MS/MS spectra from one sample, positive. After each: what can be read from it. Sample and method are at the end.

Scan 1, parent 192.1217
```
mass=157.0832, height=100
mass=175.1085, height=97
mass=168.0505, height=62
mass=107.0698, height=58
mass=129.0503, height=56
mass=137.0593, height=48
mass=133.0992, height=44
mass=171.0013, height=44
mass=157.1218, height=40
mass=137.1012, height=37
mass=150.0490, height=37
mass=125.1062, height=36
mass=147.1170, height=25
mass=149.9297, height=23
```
Best ion formula, uncertain: C8H18NO4+. This scan alone may not settle the call. Much of the strong signal is not assigned to this ion. Retention 167 s.

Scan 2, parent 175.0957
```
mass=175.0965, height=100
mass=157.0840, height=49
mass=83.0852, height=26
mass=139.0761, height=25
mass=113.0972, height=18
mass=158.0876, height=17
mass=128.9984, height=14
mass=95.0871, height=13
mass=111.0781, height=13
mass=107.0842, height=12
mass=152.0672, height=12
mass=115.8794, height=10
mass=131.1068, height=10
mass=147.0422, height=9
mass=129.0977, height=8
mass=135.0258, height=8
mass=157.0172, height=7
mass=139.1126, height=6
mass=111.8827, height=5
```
C8H15O4+; most likely C8H14O4 as [M+H]+. No structure assigned. Retention 165 s.

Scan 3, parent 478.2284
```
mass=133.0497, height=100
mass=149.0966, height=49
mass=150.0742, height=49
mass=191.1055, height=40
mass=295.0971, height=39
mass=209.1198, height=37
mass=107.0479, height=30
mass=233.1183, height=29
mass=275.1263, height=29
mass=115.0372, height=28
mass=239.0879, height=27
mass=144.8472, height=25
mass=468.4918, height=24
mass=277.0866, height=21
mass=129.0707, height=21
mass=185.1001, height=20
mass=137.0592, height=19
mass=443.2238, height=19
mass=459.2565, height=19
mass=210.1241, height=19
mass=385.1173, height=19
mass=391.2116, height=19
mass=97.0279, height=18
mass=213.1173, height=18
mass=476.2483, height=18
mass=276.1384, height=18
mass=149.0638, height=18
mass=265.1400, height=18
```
Composition C21H36NO11+; not identified further. Retention 159 s.

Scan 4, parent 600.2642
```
mass=249.1116, height=100 "C14H17O4+"
mass=267.1207, height=45 "C14H19O5+"
mass=250.1150, height=19
mass=129.1005, height=13
mass=231.1123, height=10
mass=265.1083, height=10 "C14H17O5+"
mass=251.1254, height=9
mass=187.0833, height=9
mass=255.1562, height=9
mass=453.2351, height=9
mass=249.1615, height=8
mass=597.8160, height=8
mass=567.9415, height=8
mass=598.0639, height=8
mass=257.1403, height=7
mass=177.1173, height=7
mass=355.1498, height=7
mass=250.0126, height=7
mass=277.1799, height=7 "C17H25O3+"
mass=365.7058, height=7
mass=162.0768, height=7 "C6H12NO4+"
mass=181.0492, height=6 "C9H9O4+"
mass=205.0786, height=6
mass=158.0716, height=6
mass=206.0862, height=6
mass=226.1526, height=6
mass=273.0944, height=6
mass=429.1625, height=6
```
[M+NH4]+ of C28H38O13; probably Lyoniresinol 9'-glucoside, COc1cc(C2c3c(cc(OC)c(O)c3OC)CC(CO)C2COC2OC(CO)C(O)C(O)C2O)cc(OC)c1O or a near isomer. Class: Lignan glycosides. Retention 166 s.
Candidates for C28H38O13 [M+NH4]+, with the chance of each: Lyoniresinol 9'-glucoside, COc1cc(C2c3c(cc(OC)c(O)c3OC)CC(CO)C2COC2OC(CO)C(O)C(O)C2O)cc(OC)c1O (32%); Lyoniresinol 9-glucoside, COc1cc(C2c3c(cc(OC)c(O)c3OC)CC(COC3OC(CO)C(O)C(O)C3O)C2CO)cc(OC)c1O (16%); COc1cc(C2c3c(cc(OC)c(OC)c3O)CC(COC3OC(CO)C(O)C(O)C3O)C2CO)cc(O)c1OC (9%); COc1cc(C2c3c(cc(OC)c(OC)c3O)CC(CO)C2COC2OC(CO)C(O)C(O)C2O)cc(OC)c1O (3%); none of these (40%)

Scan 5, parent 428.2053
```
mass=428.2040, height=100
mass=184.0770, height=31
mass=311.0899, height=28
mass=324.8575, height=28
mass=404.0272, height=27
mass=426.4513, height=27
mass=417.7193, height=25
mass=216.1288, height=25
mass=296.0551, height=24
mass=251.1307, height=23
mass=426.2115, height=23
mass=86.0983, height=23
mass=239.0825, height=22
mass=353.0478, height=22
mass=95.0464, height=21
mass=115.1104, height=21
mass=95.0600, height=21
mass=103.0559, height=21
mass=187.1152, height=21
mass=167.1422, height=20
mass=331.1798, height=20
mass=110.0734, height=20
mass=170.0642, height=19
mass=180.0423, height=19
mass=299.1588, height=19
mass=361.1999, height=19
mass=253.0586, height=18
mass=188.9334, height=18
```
Best ion formula, uncertain: C17H35NO9P+. This scan alone may not settle the call. Retention 162 s.

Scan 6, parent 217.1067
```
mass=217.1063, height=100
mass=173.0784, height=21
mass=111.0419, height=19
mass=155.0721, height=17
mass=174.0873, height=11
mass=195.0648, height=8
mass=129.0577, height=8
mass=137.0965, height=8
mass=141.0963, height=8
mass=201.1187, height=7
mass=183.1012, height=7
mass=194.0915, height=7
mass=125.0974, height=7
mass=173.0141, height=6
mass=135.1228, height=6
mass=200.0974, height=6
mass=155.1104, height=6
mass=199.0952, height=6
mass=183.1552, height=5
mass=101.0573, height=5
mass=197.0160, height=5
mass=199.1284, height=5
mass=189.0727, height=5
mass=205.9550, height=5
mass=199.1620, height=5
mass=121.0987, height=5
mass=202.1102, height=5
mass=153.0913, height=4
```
Composition C10H17O5+; not identified further. This scan alone may not settle the call. Retention 176 s.

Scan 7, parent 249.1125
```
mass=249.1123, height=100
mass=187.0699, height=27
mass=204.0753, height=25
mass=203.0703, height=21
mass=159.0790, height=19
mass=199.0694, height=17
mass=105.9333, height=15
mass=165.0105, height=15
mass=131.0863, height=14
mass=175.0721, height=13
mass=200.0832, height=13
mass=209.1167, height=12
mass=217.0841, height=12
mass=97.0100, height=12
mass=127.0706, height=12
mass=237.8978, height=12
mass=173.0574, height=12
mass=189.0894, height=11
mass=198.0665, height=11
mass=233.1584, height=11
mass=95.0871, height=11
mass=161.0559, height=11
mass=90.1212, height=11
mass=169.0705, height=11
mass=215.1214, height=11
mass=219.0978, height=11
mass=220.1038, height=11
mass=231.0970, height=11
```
Best ion formula, uncertain: C14H17O4+. Possibly formed in the source. Much of the strong signal is not assigned to this ion. Retention 167 s.

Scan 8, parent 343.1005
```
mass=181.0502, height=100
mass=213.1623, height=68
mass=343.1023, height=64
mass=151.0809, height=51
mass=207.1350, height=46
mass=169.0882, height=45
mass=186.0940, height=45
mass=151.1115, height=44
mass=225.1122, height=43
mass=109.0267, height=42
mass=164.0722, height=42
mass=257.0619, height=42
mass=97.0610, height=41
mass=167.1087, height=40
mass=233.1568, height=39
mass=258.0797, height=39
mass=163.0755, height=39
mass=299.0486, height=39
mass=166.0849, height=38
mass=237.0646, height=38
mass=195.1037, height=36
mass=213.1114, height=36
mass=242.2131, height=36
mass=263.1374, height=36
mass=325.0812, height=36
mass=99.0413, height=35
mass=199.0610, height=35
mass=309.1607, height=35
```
Best ion formula, uncertain: C15H19O9+. This scan alone may not settle the call. Much of the strong signal is not assigned to this ion. Retention 175 s.

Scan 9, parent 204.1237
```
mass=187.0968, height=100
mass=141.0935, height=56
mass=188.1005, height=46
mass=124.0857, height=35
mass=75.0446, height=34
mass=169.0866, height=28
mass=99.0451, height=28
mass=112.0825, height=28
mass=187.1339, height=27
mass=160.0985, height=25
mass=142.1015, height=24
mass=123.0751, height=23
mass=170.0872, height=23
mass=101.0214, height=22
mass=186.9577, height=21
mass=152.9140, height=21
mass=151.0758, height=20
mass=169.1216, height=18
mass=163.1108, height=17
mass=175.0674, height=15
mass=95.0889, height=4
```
Best ion formula, uncertain: C9H18NO4+. Much of the strong signal is not assigned to this ion. Retention 152 s.

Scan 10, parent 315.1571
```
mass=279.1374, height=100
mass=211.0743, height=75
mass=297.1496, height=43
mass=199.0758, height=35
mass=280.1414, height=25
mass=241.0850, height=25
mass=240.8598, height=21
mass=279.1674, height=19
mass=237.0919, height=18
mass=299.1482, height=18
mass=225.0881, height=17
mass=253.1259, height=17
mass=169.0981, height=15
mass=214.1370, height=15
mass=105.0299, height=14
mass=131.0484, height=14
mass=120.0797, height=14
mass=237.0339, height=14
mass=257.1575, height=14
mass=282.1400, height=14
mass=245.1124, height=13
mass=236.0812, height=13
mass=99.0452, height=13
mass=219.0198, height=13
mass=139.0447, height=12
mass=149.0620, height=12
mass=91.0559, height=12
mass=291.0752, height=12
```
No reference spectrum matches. Formula: undetermined. Neutral losses: 2 H2O to 279.1374, C6H10O4 to 169.0981. Fragments with one fitting formula: 99.0452 C5H7O2+. Retention 168 s.

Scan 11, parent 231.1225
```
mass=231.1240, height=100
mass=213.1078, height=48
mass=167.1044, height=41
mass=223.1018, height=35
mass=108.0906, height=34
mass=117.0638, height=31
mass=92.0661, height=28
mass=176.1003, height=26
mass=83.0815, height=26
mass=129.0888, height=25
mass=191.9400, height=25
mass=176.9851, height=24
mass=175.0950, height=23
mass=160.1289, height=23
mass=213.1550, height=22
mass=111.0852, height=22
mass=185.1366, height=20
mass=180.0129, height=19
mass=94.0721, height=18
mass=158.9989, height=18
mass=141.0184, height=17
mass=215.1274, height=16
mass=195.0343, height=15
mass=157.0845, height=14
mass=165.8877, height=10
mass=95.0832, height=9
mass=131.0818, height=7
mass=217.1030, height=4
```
Best ion formula, uncertain: C11H19O5+. This scan alone may not settle the call. Much of the strong signal is not assigned to this ion. Retention 163 s.

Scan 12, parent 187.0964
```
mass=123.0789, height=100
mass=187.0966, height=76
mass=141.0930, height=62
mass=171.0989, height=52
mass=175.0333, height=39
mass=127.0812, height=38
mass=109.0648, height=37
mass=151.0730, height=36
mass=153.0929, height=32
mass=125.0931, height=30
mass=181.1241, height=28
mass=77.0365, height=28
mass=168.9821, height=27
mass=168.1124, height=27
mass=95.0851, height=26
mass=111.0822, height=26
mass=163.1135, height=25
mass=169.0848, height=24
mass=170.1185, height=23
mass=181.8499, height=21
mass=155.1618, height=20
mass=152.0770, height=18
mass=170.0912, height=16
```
Best ion formula, uncertain: C9H15O4+. Much of the strong signal is not assigned to this ion. Retention 153 s.

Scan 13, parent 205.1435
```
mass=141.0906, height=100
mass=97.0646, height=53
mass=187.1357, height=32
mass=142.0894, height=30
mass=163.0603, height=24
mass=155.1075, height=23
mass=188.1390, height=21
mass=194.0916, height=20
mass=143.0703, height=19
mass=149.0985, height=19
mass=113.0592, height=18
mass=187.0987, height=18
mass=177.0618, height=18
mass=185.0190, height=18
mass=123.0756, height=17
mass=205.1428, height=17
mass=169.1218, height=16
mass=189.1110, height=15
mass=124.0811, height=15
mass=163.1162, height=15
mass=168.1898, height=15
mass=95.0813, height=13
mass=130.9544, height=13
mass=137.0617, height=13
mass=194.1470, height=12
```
Best ion formula, uncertain: C10H21O4+. Retention 171 s.

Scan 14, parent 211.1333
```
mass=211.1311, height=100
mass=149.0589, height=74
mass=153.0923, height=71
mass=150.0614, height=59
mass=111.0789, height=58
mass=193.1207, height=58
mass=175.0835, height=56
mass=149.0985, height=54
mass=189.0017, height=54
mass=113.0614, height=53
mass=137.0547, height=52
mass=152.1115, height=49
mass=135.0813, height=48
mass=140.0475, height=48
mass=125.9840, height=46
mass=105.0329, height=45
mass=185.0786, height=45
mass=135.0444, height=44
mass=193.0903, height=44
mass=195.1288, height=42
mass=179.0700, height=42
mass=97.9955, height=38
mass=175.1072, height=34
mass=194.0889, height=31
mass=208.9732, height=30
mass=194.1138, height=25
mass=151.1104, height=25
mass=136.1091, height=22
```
C12H19O3+; most likely C12H18O3 as [M+H]+. No structure assigned. Much of the strong signal is not assigned to this ion. Retention 162 s.

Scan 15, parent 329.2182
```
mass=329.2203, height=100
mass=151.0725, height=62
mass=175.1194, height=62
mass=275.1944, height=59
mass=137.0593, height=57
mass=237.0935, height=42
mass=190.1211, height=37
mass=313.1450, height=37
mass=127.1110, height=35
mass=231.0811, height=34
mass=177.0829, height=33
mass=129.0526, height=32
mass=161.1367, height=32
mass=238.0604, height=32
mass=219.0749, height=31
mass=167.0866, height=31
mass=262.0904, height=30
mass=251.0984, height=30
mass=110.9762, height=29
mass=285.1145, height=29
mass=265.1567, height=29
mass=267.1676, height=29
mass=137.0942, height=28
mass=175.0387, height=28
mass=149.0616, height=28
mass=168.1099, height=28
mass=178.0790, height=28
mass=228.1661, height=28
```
Best ion formula, uncertain: C15H29N4O4+. This scan alone may not settle the call. Retention 176 s.

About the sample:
Organism listed for the study: Homo sapiens
Acquired on: maXis
Preparation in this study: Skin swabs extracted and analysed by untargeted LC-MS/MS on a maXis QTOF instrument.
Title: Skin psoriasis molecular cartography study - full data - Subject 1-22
Tags: Skin, Psoriasis
